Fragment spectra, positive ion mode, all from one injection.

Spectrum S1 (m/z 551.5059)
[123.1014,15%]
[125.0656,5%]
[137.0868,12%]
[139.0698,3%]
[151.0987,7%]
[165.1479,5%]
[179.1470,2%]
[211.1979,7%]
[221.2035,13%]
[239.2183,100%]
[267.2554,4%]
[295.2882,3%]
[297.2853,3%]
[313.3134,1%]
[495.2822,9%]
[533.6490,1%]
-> Composition C35H67O4+; not identified further. A better scan would help confirm this. Much of the strong signal is not assigned to this ion. Retention 23.3 min.

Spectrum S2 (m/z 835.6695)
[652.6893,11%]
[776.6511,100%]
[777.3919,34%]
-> Best ion formula, uncertain: C47H93N2NaO6P+. Another ion of the same compound would help confirm this. Retention 23.3 min.

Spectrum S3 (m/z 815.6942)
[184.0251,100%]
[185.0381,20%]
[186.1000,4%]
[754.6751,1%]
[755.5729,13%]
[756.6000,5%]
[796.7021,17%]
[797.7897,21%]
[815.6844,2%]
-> Best ion formula, uncertain: C47H94N2O6P+. What was isolated is the M+2 isotope of that ion. Retention 23.4 min.

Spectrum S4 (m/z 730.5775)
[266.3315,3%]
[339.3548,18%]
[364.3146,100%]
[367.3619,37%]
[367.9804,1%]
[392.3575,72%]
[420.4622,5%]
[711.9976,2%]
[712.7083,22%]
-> Best ion formula, uncertain: C41H81NO7P+. A better scan would help confirm this. Confidence 0.74. Retention 23.4 min.

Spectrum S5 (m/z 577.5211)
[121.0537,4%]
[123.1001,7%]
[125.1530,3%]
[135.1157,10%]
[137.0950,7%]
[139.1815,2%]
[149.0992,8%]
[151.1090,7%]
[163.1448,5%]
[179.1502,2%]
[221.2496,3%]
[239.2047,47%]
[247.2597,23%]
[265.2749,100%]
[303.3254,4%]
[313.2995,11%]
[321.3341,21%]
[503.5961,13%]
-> Composition C37H69O4+; not identified further. A better scan would help confirm this. Much of the strong signal is not assigned to this ion. Retention 23.4 min.

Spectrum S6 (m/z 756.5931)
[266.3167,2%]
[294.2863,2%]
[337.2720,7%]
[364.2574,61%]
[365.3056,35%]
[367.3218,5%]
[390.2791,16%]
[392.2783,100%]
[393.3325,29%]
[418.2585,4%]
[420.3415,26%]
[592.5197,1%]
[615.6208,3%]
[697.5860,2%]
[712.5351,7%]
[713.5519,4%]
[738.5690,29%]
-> Best ion formula, uncertain: C43H83NO7P+. Retention 23.4 min.

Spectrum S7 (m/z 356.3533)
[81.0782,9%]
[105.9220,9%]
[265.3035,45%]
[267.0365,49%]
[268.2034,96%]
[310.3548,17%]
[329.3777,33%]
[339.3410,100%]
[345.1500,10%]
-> Best ion formula, uncertain: C22H46NO2+. Much of the strong signal is not assigned to this ion. Retention 23.5 min.

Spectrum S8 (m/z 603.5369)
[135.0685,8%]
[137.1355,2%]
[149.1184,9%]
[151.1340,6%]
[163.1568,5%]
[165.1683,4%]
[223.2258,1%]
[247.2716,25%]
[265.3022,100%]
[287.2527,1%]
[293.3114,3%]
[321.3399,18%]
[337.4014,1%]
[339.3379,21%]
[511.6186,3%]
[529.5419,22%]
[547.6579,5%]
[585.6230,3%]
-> Best ion formula, uncertain: C39H71O4+. Much of the strong signal is not assigned to this ion. Retention 23.5 min.

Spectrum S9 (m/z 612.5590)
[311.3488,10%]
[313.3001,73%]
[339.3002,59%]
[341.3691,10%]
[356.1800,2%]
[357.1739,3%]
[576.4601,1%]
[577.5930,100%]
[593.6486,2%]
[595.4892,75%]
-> Best ion formula, uncertain: C37H74NO5+. Much of the strong signal is not assigned to this ion. Retention 23.5 min.

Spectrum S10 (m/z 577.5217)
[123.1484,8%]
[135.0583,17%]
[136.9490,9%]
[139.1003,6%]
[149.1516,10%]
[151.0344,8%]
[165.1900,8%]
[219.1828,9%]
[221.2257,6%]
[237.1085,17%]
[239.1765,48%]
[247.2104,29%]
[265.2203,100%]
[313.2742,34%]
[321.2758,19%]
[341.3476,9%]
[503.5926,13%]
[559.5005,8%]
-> Best ion formula, uncertain: C37H69O4+. Much of the strong signal is not assigned to this ion. Retention 23.5 min.

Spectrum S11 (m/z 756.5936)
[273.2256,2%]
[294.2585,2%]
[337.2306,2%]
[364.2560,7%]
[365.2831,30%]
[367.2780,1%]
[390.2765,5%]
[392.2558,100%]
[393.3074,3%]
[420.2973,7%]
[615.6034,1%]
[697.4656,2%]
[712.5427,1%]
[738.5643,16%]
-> Best ion formula, uncertain: C43H83NO7P+. Retention 23.6 min.

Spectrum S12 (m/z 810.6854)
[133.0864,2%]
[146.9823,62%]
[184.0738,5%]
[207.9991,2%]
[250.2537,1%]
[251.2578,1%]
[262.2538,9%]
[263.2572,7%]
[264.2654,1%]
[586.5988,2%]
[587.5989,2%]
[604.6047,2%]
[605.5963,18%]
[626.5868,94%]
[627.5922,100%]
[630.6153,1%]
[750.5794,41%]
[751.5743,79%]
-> Best ion formula, uncertain: C48H92NO8+. Retention 23.6 min.

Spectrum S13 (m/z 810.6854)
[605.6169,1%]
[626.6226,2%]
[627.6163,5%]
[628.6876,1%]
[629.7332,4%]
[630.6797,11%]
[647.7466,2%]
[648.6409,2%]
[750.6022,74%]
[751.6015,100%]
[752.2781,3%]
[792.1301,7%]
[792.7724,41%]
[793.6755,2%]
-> Best ion formula, uncertain: C48H92NO8+. A better scan would help confirm this. Retention 23.6 min.

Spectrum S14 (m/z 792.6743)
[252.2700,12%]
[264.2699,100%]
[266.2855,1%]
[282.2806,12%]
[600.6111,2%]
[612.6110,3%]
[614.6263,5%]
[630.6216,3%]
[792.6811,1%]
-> Likely the lipid HexCer 42:2;O2 (C48H91NO8, [M+H-H2O]+). Confidence 0.82. Retention 23.6 min.
Annotated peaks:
  252.2700: C17H34N+
  264.2699: C18H34N+
  282.2806: C18H36NO+
  614.6263: C42H80NO+
  792.6811: C48H90NO7+ (precursor)

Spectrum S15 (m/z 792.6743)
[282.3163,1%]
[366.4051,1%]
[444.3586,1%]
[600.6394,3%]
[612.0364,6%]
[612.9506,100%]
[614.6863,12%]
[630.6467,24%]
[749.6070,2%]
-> Composition C48H90NO7+; not identified further. A better scan would help confirm this. Much of the strong signal is not assigned to this ion. Retention 23.6 min.

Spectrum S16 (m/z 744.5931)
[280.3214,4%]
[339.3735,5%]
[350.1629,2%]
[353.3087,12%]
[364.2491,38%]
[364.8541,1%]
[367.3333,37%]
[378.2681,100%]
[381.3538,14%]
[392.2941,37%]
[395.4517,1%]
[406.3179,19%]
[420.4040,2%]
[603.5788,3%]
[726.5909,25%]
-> Best ion formula, uncertain: C42H83NO7P+. A better scan would help confirm this. Retention 23.6 min.

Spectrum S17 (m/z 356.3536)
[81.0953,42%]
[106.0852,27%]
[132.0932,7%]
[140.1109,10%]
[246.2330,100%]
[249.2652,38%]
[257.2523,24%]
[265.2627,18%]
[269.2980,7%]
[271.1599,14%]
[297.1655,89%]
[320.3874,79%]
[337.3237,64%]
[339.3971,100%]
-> Best ion formula, uncertain: C22H46NO2+. Much of the strong signal is not assigned to this ion. Retention 23.6 min.

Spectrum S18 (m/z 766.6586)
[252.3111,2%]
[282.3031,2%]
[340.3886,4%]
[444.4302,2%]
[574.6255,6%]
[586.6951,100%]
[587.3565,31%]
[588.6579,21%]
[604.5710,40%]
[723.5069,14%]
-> Composition C46H88NO7+; not identified further. A better scan would help confirm this. Much of the strong signal is not assigned to this ion. Retention 23.7 min.

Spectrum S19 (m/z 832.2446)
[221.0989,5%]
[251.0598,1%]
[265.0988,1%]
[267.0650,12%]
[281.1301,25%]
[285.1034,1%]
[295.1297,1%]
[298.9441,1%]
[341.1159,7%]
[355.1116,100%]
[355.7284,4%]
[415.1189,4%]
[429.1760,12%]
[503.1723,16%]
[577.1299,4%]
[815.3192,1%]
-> Likely siloxane background ion. A better scan would help confirm this. Confidence 0.93. Retention 23.8 min.

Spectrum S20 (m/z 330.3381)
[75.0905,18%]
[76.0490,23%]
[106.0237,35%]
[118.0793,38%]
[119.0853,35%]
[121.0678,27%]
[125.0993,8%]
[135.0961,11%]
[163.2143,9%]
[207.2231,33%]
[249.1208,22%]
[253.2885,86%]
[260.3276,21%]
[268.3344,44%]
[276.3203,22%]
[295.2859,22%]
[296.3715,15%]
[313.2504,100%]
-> Best ion formula, uncertain: C20H44NO2+. Much of the strong signal is not assigned to this ion. Retention 23.8 min.

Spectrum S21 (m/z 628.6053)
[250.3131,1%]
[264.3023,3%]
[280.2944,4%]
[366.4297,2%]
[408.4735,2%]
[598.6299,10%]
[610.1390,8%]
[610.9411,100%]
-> Composition C42H78NO2+; not identified further. A better scan would help confirm this. Much of the strong signal is not assigned to this ion. Retention 23.8 min.

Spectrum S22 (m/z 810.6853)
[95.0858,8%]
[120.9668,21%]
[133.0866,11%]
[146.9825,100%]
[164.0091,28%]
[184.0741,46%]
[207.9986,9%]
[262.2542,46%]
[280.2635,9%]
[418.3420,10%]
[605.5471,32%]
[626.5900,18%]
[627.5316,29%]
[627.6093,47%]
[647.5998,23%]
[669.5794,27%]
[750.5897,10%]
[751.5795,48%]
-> By mass alone: 133.0866 C6H13O3+, 95.0858 C7H11+. Formula: undetermined. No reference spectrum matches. Retention 23.8 min.

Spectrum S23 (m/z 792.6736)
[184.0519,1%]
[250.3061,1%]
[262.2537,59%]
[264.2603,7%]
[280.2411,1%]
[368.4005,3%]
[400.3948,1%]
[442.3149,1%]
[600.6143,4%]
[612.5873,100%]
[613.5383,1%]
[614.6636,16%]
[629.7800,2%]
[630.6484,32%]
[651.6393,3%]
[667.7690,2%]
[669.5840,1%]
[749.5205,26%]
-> Likely the lipid HexCer 42:2;O2 (C48H91NO8, [M+H-H2O]+). Confidence 0.77. Retention 23.8 min.
Annotated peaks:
  262.2537: C18H32N+
  612.5873: C42H76O2+•
  614.6636: C43H84N+

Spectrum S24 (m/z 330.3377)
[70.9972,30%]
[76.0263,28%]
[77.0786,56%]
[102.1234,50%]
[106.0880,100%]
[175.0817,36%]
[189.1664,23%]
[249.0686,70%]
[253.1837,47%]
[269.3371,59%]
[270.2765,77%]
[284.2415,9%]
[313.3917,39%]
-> Best ion formula, uncertain: C20H44NO2+. Much of the strong signal is not assigned to this ion. Retention 23.9 min.

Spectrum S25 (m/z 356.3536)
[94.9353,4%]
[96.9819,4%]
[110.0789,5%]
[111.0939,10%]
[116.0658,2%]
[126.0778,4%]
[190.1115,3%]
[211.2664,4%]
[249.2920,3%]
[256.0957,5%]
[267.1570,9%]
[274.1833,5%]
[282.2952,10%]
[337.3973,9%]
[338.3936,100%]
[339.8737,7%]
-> Composition C22H46NO2+; not identified further. Much of the strong signal is not assigned to this ion. Retention 23.9 min.

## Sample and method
Source: Homo sapiens
Instrument: LTQ Orbitrap Velos
Time: 48 h
Material: cells
Treatment: viral protein orf7a plasmid
Strain: HEK293T
Study: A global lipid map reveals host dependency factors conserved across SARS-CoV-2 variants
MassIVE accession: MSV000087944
